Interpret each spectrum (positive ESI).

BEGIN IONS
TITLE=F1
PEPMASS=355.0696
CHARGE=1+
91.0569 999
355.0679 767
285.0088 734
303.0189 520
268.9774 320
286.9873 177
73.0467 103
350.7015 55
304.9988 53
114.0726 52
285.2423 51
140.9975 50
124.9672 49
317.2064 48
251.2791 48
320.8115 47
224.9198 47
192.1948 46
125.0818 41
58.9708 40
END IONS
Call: Likely siloxane background ion. This scan alone may not settle the call. Elutes at 0.2 min.

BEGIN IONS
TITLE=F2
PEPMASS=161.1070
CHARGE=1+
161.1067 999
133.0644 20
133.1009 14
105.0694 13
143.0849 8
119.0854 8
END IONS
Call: Tentative composition C10H13N2+. Elutes at 0.7 min.

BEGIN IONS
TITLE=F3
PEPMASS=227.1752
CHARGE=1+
227.1749 999 precursor
100.1116 602 C6H14N+
209.1643 351 C12H21N2O+ (loss of H2O)
199.0735 24
125.0947 22
209.0802 20
117.1378 19
END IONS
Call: Ion C12H23N2O2+, likely [M+H]+ of C12H22N2O2; structure open. This scan alone may not settle the call. Elutes at 0.1 min.

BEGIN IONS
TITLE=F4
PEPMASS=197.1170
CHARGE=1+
197.1167 999 precursor
179.1062 548 C11H15O2+ (loss of H2O)
151.0747 286 C9H11O2+ (loss of C2H6O)
179.0694 231
137.0591 164 C8H9O2+ (loss of C3H8O)
135.1166 155 C10H15+ (loss of CH2O3)
161.0960 113 C11H13O+ (loss of 2 H2O)
151.0385 109
95.0856 106 C7H11+
109.1009 100 C8H13+ (loss of C3H4O3)
179.0338 96
151.1111 89 C10H15O+ (loss of CH2O2)
155.0343 85
109.0645 68 C7H9O+ (loss of C4H8O2)
93.0697 64 C7H9+
169.0855 62 C9H13O3+ (loss of C2H4)
83.0726 55
108.8553 55
94.8557 54
169.1004 54
153.0692 53
106.0626 52
END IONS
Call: Tentatively Loliolide, CC1(C)CC(O)CC2(C)OC(=O)C=C12 or a related isomer (C11H16O3, [M+H]+). Elutes at 0.4 min.
Possible structures for C11H16O3 [M+H]+ (probability): Loliolide, CC1(C)CC(O)CC2(C)OC(=O)C=C12 (0.23) | none of these (0.77)

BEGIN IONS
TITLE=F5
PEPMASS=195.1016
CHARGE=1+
195.1008 999 precursor
177.0907 245 C11H13O2+ (loss of H2O)
149.0955 211 C10H13O+ (loss of CH2O2)
167.0701 192 C9H11O3+ (loss of C2H4)
135.0807 158 C9H11O+ (loss of C2H4O2)
149.0589 123 C9H9O2+ (loss of C2H6O)
177.0537 110
153.0901 109 C9H13O2+ (loss of C2H2O)
121.0636 90 C8H9O+ (loss of C3H6O2)
153.0538 87 C8H9O3+ (loss of C3H6)
135.1163 85
177.1264 70
167.1066 70 C10H15O2+ (loss of CO)
139.0749 61 C8H11O2+ (loss of C3H4O)
167.0846 59
167.0335 57
121.1003 54 C9H13+ (loss of C2H2O3)
137.0591 43 C8H9O2+ (loss of C3H6O)
107.0849 42 C8H11+ (loss of C3H4O3)
125.0588 42 C7H9O2+ (loss of C4H6O)
118.8764 40
159.1163 40
175.2243 38
133.0661 37
95.0853 36 C7H11+
125.0230 36 C6H5O3+ (loss of C5H10)
139.1103 35 C9H15O+ (loss of C2O2)
118.9103 35
163.0380 35
156.9100 35
177.0359 34
103.9578 34
163.0752 33 C10H11O2+ (loss of CH4O)
122.9348 33
75.9469 32
89.8998 32
END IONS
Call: Ion C11H15O3+, likely [M+H]+ of C11H14O3; structure open. Elutes at 0.2 min.

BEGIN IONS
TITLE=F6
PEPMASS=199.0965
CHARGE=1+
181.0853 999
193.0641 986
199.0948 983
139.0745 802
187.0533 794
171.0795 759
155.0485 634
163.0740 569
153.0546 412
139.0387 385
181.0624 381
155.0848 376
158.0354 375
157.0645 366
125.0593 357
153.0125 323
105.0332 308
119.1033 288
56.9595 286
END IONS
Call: Tentative composition C10H15O4+. This scan alone may not settle the call. Elutes at 0.2 min.

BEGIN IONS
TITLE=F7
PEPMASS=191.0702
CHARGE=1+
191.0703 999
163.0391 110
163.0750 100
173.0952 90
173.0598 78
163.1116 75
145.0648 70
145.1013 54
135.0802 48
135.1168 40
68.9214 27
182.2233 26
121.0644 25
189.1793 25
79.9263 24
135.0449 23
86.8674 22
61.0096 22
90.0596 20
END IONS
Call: Ion C11H11O3+, likely [M+H]+ of C11H10O3; structure open. Elutes at 0.2 min.

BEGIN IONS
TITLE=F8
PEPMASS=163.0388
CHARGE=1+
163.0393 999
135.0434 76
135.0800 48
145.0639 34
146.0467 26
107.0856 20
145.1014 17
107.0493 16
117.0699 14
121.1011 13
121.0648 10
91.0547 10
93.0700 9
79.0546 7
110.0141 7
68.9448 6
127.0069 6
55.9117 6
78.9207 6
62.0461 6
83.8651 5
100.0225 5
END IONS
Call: Composition C9H7O3+; not identified further. May be an in-source fragment. Elutes at 0.5 min.

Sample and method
Source given for the study: environmental samples
MS platform: LTQ Orbitrap Elite
Latitude and longitude as deposited: 32.58 N, 117.13 W
Setting: coastal air
Method: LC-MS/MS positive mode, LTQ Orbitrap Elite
Material: aerosol
Site: Imperial Beach
Project: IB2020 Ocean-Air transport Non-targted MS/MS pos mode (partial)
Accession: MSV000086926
